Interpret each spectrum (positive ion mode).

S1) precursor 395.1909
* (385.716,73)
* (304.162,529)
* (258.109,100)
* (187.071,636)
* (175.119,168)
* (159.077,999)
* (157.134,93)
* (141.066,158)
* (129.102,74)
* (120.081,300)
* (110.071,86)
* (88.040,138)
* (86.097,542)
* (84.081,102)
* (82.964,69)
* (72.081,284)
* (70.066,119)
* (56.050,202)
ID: Low-mass fragments fit 159.077 C6H11N2O3+, 157.134 C8H17N2O+, 141.066 C6H9N2O2+, 120.081 C8H10N+, 110.071 C5H8N3+, 88.040 C3H6NO2+, 86.097 C5H12N+, 84.081 C5H10N+, 72.081 C4H10N+, 70.066 C4H8N+, 56.050 C3H6N+. Possible markers: 120.081 (phenylalanine immonium), 86.097 (leucine or isoleucine immonium). It comes off at 421 s.

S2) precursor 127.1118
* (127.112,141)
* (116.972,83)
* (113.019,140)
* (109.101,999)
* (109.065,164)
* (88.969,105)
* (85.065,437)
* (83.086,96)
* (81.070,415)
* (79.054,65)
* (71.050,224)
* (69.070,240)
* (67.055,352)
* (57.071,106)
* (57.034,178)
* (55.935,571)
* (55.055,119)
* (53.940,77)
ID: Likely formula C8H14O ([M+H]+, ion C8H15O+). It comes off at 249 s.
Fragment ions: 127.112 precursor; 109.101 C8H13+ (loss of H2O); 85.065 C5H9O+ (loss of C3H6); 83.086 C6H11+ (loss of C2H4O); 81.070 C6H9+ (loss of C2H6O); 79.054 C6H7+ (loss of C2H8O); 71.050 C4H7O+ (loss of C4H8); 69.070 C5H9+ (loss of C3H6O); 67.055 C5H7+ (loss of C3H8O); 57.071 C4H9+ (loss of C4H6O); 57.034 C3H5O+ (loss of C5H10); 55.055 C4H7+ (loss of C4H8O)
Candidates for C8H14O [M+H]+, with the chance of each: 0.28 Oct-1-en-3-one, C=CC(=O)CCCCC; 0.07 5-Methyl-5-hepten-2-one, CC=C(C)CCC(C)=O; 0.05 4-methylhept-3-enal, CCCC(C)=CCC=O; 0.03 2-Propan-2-ylcyclopentan-1-one, CC(C)C1CCCC1=O; 0.57 something else

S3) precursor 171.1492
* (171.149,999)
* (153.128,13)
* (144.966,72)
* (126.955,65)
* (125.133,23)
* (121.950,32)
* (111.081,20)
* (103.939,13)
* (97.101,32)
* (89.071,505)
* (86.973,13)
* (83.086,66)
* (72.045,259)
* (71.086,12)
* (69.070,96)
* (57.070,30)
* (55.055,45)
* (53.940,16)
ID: [M+H]+ of C9H18N2O; best candidate, uncertain: 3-Cyclohexyl-1,1-dimethylurea, CN(C)C(=O)NC1CCCCC1. It comes off at 365 s.
Fragment ions: 171.149 precursor; 97.101 C7H13+ (loss of C2H6N2O); 89.071 C3H9N2O+ (loss of C6H10); 83.086 C6H11+ (loss of C3H8N2O); 72.045 C3H6NO+ (loss of C6H13N); 69.070 C5H9+; 57.070 C4H9+; 55.055 C4H7+
Candidates for C9H18N2O [M+H]+, with the chance of each: 0.61 3-Cyclohexyl-1,1-dimethylurea, CN(C)C(=O)NC1CCCCC1; 0.39 something else

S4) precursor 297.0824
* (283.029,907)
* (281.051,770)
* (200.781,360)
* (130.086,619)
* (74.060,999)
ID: Likely Fluzinamide, CNC(=O)N1CC(Oc2cccc(C(F)(F)F)c2)C1 (C12H13F3N2O2, [M+Na]+). It comes off at 141 s.
Fragment ions: 281.051 C11H9F3N2NaO2+ (loss of CH4); 130.086 C6H12NO2+; 74.060 C3H8NO+
Candidates for C12H13F3N2O2 [M+Na]+, with the chance of each: 0.71 Fluzinamide, CNC(=O)N1CC(Oc2cccc(C(F)(F)F)c2)C1; 0.29 something else

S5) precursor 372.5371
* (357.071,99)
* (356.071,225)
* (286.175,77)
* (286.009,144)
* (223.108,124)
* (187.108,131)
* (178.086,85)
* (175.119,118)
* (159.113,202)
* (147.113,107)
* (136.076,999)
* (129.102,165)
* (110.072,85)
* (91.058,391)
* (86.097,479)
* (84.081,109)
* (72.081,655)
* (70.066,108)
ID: Low-mass fragments fit 147.113 C6H15N2O2+, 136.076 C8H10NO+, 129.102 C6H13N2O+, 110.072 C5H8N3+, 86.097 C5H12N+, 84.081 C5H10N+, 72.081 C4H10N+, 70.066 C4H8N+. Possible markers: 136.076 (tyrosine immonium), 86.097 (leucine or isoleucine immonium). It comes off at 516 s.

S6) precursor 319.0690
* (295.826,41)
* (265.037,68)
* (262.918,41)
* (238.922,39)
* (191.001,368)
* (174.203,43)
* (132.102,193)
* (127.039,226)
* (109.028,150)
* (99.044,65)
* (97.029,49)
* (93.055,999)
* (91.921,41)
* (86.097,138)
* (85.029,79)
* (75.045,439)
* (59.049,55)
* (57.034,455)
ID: Tentative formulas, best first: C11H16N2O7P+ (85% of fragment height); C12H16ClN2O6+ (85% of fragment height). The first would be C11H15N2O7P as [M+H]+. Under C11H16N2O7P+: assigned ions: 265.037 C11H10N2O4P+, 127.039 C6H7O3+, 109.028 C6H5O2+, 99.044 C5H7O2+, 97.029 C5H5O2+, 93.055 C3H9O3+, 86.097 C5H12N+, 85.029 C4H5O2+, 75.045 C3H7O2+, 59.049 C3H7O+, 57.034 C3H5O+. It comes off at 114 s.

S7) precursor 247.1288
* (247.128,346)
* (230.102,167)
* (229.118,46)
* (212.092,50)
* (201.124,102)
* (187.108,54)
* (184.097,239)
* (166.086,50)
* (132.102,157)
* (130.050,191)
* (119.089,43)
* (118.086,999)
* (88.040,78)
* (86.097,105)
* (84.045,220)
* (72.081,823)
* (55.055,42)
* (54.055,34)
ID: [M+H]+ of C10H18N2O5; best candidate, uncertain: gamma-glutamylvaline, CC(C)C(NC(=O)CCC(N)C(=O)O)C(=O)O. Likely class: Carboxylic acids and derivatives. It comes off at 279 s.
Fragment ions: 247.128 precursor; 230.102 C10H16NO5+ (loss of NH3); 212.092 C10H14NO4+ (loss of H2O + NH3); 201.124 C9H17N2O3+ (loss of CH2O2); 187.108 C8H15N2O3+ (loss of C2H4O2); 184.097 C9H14NO3+ (loss of CH5NO2); 166.086 C9H12NO2+ (loss of CH7NO3); 132.102 C6H14NO2+; 130.050 C5H8NO3+; 118.086 C5H12NO2+; 88.040 C3H6NO2+; 86.097 C5H12N+; 84.045 C4H6NO+; 72.081 C4H10N+; 55.055 C4H7+
Candidates for C10H18N2O5 [M+H]+, with the chance of each: 0.69 gamma-glutamylvaline, CC(C)C(NC(=O)CCC(N)C(=O)O)C(=O)O; 0.04 2-amino-5-[[(1S)-1-carboxybutyl]amino]-5-oxopentanoic acid, CCCC(NC(=O)CCC(N)C(=O)O)C(=O)O; 0.27 something else

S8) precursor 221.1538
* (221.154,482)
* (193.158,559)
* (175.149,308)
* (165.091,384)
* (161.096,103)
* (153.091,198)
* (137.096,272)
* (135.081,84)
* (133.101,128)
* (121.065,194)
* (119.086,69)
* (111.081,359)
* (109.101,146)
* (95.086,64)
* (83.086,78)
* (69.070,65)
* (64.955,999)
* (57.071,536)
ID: Ion formula C14H21O2+; adduct and structure open. It comes off at 376 s.
Fragment ions: 221.154 precursor; 193.158 C13H21O+ (loss of CO); 175.149 C13H19+ (loss of CH2O2); 165.091 C10H13O2+ (loss of C4H8); 161.096 C11H13O+ (loss of C3H8O); 153.091 C9H13O2+ (loss of C5H8); 137.096 C9H13O+ (loss of C5H8O); 135.081 C9H11O+ (loss of C5H10O); 133.101 C10H13+ (loss of C4H8O2); 121.065 C8H9O+; 119.086 C9H11+; 111.081 C7H11O+; 109.101 C8H13+; 95.086 C7H11+; 83.086 C6H11+; 69.070 C5H9+; 57.071 C4H9+

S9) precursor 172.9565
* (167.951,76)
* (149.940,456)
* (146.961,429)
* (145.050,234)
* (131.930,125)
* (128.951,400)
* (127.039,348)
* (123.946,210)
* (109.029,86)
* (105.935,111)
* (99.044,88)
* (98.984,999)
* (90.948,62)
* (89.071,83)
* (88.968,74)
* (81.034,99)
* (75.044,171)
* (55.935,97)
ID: Reads as inorganic or metal-containing ion. It comes off at 134 s.

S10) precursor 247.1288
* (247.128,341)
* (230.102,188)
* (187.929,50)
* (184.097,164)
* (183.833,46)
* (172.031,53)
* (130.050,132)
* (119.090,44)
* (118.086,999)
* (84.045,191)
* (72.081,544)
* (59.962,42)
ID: [M+H]+ of C10H18N2O5; best candidate, uncertain: gamma-glutamylvaline, CC(C)C(NC(=O)CCC(N)C(=O)O)C(=O)O. Likely class: Carboxylic acids and derivatives. It comes off at 259 s.
Fragment ions: 247.128 precursor; 184.097 C9H14NO3+ (loss of CH5NO2); 130.050 C5H8NO3+; 118.086 C5H12NO2+; 84.045 C4H6NO+; 72.081 C4H10N+
Candidates for C10H18N2O5 [M+H]+, with the chance of each: 0.69 gamma-glutamylvaline, CC(C)C(NC(=O)CCC(N)C(=O)O)C(=O)O; 0.04 2-amino-5-[[(1S)-1-carboxybutyl]amino]-5-oxopentanoic acid, CCCC(NC(=O)CCC(N)C(=O)O)C(=O)O; 0.27 something else

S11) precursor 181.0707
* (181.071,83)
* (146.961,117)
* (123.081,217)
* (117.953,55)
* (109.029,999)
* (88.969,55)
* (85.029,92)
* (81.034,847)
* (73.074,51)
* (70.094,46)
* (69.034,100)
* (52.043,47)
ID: [M+H]+ of C6H12O6; a weak lead is myo-Inositol, OC1C(O)C(O)C(O)C(O)C1O or something close to it. Likely class: Organooxygen compounds. It comes off at 140 s.
Fragment ions: 181.071 precursor; 109.029 C6H5O2+ (loss of H8O4); 85.029 C4H5O2+ (loss of C2H8O4); 81.034 C5H5O+; 69.034 C4H5O+
Candidates for C6H12O6 [M+H]+, with the chance of each: 0.60 myo-Inositol, OC1C(O)C(O)C(O)C(O)C1O; 0.40 something else

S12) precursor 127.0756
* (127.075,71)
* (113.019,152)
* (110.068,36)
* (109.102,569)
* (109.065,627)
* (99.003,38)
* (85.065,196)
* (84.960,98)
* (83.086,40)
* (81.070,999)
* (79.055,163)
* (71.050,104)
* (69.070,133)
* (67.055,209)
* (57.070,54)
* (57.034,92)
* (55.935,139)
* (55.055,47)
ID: Likely formula C7H10O2 ([M+H]+, ion C7H11O2+). It comes off at 438 s.
Fragment ions: 127.075 precursor; 109.065 C7H9O+ (loss of H2O); 85.065 C5H9O+ (loss of C2H2O); 83.086 C6H11+ (loss of CO2); 81.070 C6H9+ (loss of CH2O2); 79.055 C6H7+ (loss of CH4O2); 71.050 C4H7O+ (loss of C3H4O); 69.070 C5H9+ (loss of C2H2O2); 67.055 C5H7+ (loss of C2H4O2); 57.070 C4H9+ (loss of C3H2O2); 57.034 C3H5O+ (loss of C4H6O); 55.055 C4H7+ (loss of C3H4O2)

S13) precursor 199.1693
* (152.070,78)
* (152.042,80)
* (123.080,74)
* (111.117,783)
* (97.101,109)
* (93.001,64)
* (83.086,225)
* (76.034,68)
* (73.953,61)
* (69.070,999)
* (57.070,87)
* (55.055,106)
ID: Likely formula C12H22O2 ([M+H]+, ion C12H23O2+). It comes off at 130 s.
Fragment ions: 111.117 C8H15+ (loss of C4H8O2); 97.101 C7H13+; 83.086 C6H11+; 69.070 C5H9+; 57.070 C4H9+; 55.055 C4H7+

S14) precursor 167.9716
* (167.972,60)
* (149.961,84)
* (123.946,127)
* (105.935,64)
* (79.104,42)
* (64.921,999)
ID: Reads as inorganic or metal-containing ion. It comes off at 338 s.

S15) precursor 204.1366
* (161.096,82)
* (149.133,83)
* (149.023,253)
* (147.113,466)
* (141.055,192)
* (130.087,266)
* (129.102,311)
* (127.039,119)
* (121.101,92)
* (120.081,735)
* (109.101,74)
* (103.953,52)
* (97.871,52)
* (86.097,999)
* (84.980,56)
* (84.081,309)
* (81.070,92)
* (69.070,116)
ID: Low-mass fragments fit 149.133 C11H17+, 121.101 C9H13+, 120.081 C8H10N+, 109.101 C8H13+, 86.097 C5H12N+, 84.081 C5H10N+, 81.070 C6H9+, 69.070 C5H9+. Possible markers: 120.081 (phenylalanine immonium), 86.097 (leucine or isoleucine immonium), 84.081 (lysine or pipecolate immonium). It comes off at 179 s.

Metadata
Source: Pavona decussata
Mass spectrometer: ThermoTM Q-ExactiveTM mass spectrometer
Preparation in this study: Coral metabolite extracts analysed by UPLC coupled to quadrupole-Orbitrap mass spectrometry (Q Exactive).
Material: coral
Project: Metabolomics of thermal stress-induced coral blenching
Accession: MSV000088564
